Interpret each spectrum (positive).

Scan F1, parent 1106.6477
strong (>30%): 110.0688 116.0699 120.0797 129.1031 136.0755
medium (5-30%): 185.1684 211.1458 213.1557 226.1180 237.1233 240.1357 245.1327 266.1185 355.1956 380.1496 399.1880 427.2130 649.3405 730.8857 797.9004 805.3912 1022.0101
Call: By mass alone: 116.0699 C5H10NO2+. RT = 411 s

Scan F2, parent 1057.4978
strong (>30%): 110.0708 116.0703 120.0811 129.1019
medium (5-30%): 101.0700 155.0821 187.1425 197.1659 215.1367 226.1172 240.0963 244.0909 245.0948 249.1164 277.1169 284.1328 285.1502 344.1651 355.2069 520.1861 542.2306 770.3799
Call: By mass alone: 116.0703 C5H10NO2+, 101.0700 C4H9N2O+. RT = 412 s

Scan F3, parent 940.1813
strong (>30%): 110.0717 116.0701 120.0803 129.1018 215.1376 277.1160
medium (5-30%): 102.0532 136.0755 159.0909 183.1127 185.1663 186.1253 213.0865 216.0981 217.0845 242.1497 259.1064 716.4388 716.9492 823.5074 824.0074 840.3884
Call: By mass alone: 116.0701 C5H10NO2+. RT = 413 s

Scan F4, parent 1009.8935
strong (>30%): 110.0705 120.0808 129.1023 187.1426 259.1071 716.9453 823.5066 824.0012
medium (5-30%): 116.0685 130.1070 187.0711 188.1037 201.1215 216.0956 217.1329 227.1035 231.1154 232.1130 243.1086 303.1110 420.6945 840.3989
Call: Not annotated. RT = 413 s

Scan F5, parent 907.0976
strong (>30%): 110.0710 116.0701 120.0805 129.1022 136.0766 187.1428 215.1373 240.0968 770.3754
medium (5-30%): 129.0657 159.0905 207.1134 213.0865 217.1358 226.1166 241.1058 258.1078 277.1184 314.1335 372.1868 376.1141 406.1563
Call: By mass alone: 136.0766 C8H10NO+, 116.0701 C5H10NO2+. RT = 414 s

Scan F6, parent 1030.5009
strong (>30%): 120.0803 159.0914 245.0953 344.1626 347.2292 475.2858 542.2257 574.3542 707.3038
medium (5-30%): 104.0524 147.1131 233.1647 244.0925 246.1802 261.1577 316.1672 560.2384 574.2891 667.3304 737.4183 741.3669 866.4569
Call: Unassigned. RT = 416 s

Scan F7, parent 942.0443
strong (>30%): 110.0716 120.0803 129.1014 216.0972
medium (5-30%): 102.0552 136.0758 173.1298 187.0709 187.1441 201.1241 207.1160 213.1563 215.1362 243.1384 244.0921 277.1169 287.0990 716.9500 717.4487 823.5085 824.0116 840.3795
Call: By mass alone: 102.0552 C4H8NO2+. RT = 416 s

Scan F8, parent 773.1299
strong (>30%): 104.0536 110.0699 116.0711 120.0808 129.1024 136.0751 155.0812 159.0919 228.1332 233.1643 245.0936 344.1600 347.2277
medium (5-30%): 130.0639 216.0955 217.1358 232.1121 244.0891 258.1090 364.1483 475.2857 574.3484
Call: By mass alone: 116.0711 C5H10NO2+. RT = 417 s

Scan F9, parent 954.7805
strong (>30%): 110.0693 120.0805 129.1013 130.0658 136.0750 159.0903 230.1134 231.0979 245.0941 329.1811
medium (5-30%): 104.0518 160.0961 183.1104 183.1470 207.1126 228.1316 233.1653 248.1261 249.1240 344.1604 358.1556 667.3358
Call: By mass alone: 130.0658 C9H8N+. RT = 418 s

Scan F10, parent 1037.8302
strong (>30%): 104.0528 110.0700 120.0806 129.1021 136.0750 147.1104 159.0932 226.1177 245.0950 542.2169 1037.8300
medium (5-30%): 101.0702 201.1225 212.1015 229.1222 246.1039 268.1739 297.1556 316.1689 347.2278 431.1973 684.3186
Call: By mass alone: 101.0702 C4H9N2O+. RT = 418 s

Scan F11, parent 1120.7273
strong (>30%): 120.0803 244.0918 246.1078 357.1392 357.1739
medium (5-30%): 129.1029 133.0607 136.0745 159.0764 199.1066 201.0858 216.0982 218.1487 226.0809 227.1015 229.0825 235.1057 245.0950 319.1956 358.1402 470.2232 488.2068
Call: Not annotated. RT = 419 s

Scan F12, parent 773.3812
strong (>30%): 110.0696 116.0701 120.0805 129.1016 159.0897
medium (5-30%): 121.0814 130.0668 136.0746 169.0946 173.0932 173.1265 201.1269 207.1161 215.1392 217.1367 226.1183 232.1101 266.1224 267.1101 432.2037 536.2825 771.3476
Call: By mass alone: 116.0701 C5H10NO2+. RT = 419 s

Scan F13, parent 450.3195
strong (>30%): 201.1633 [C15H21+] 215.1781 [C16H23+] 321.2570 [C24H33+] 339.2682 [C24H35O+] 414.2981 [C26H40NO3+]
medium (5-30%): 133.1010 [C10H13+] 145.0987 147.1173 [C11H15+] 149.1321 [C11H17+] 158.0810 [C7H12NO3+] 159.1147 161.1329 [C12H17+] 173.1316 [C13H17+] 175.1466 [C13H19+] 177.1275 [C12H17O+] 213.1606 217.1597 [C15H21O+] 238.1408 254.2055 264.1587 [C15H22NO3+] 340.2692 415.3026
Call: [M+H]+ of C26H43NO5; best candidate, uncertain: Glycoursodeoxycholic acid, CC(CCC(=O)NCC(=O)O)C1CCC2C3C(O)CC4CC(O)CCC4(C)C3CCC12C. Likely class: Steroids and steroid derivatives. (p = 0.66). RT = 421 s.
Chance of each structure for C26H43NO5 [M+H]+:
- Glycoursodeoxycholic acid, CC(CCC(=O)NCC(=O)O)C1CCC2C3C(O)CC4CC(O)CCC4(C)C3CCC12C: 66%
- glycodeoxycholic acid, CC(CCC(=O)NCC(=O)O)C1CCC2C3CCC4CC(O)CCC4(C)C3CC(O)C12C: 3%
- something else: 31%

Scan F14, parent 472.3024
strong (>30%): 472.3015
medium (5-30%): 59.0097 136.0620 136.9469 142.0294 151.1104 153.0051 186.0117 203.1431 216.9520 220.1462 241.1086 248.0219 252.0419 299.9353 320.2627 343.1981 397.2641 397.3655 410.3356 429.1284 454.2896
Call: The ion is C26H43NNaO5+. A better scan would help confirm this. RT = 421 s

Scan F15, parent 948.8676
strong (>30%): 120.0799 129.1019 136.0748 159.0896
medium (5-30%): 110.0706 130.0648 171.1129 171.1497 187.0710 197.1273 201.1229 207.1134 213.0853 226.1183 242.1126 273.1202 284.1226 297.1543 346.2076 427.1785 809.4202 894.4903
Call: By mass alone: 171.1497 C9H19N2O+, 130.0648 C9H8N+. RT = 422 s

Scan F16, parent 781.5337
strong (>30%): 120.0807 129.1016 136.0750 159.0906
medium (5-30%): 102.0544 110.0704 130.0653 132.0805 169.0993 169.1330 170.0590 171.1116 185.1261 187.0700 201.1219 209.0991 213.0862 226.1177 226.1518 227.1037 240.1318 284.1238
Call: By mass alone: 132.0805 C9H10N+, 130.0653 C9H8N+, 102.0544 C4H8NO2+. RT = 422 s

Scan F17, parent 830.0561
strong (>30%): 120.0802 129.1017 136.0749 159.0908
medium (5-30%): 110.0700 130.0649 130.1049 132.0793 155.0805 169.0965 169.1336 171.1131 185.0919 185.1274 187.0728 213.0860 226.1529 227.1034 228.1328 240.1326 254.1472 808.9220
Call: By mass alone: 130.0649 C9H8N+. RT = 423 s

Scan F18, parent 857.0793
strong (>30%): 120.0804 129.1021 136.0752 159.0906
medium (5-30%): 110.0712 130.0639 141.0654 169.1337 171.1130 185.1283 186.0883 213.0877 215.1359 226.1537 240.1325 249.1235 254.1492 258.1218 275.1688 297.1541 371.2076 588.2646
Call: Unassigned. RT = 423 s

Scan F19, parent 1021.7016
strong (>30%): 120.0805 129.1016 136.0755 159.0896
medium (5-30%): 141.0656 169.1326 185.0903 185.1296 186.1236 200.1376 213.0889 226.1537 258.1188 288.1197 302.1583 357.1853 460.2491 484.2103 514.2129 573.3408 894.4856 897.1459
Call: Not annotated. RT = 424 s

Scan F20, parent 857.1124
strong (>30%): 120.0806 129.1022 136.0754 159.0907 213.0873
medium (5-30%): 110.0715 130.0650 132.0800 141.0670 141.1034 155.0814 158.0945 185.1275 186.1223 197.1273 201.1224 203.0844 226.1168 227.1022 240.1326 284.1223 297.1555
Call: By mass alone: 130.0650 C9H8N+. RT = 425 s

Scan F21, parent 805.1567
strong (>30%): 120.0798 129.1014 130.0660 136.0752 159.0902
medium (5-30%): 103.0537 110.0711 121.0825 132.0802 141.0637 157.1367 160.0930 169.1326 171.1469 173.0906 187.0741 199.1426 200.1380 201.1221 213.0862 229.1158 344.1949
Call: By mass alone: 132.0802 C9H10N+, 103.0537 C8H7+. RT = 427 s

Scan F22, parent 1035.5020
strong (>30%): 120.0801 129.1030 136.0759 [C8H10NO+] 159.0903 [C10H11N2+] 245.0950 357.1728 490.2884
medium (5-30%): 110.0691 130.0638 [C9H8N+] 147.1113 160.0934 185.0922 [C8H13N2O3+] 187.1096 244.0915 344.1698 413.1891 542.2230 589.3541 590.3593 667.3348 724.3815 881.4497
Call: Ion formula probably C52H67N12O11+. (p = 0.54). RT = 427 s

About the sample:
Organism: Homo sapiens
Acquired on: maXis
Preparation in this study: 2013 protocol into aqueous and organic fractions; UPLC-QTOF MS on a maXis instrument.
Method: aqueous extract, maXis
Material: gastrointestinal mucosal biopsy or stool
Project: Human dataset
